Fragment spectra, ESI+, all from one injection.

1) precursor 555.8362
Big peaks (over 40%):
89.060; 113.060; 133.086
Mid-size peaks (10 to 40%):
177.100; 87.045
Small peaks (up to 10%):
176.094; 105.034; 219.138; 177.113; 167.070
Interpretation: By mass alone: 113.060 C6H9O2+, 89.060 C4H9O2+, 87.045 C4H7O2+. Commonly read as 89.060 (polyethylene glycol unit), though other structures fit. tR 10.8 min.

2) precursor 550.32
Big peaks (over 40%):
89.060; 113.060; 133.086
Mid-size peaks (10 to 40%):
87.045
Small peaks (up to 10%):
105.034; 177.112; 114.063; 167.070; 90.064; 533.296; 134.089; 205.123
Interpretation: By mass alone: 113.060 C6H9O2+, 89.060 C4H9O2+, 87.045 C4H7O2+. Commonly read as 89.060 (polyethylene glycol unit), though other structures fit. tR 10.8 min.

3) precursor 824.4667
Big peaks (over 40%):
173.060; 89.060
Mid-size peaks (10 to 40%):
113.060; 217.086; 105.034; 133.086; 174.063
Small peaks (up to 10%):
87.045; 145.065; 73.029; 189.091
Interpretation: By mass alone: 113.060 C6H9O2+, 89.060 C4H9O2+, 87.045 C4H7O2+, 73.029 C3H5O2+. Commonly read as 89.060 (polyethylene glycol unit), though other structures fit. tR 10.8 min.

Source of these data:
Organism: Theonella swinhoei
Acquired on: Q Exactive
Study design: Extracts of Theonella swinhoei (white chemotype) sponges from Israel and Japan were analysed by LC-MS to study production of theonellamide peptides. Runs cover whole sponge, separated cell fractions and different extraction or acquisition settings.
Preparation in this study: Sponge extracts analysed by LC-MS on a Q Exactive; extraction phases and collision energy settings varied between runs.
Data set: Theonella swinhoei (white chemotype)
MassIVE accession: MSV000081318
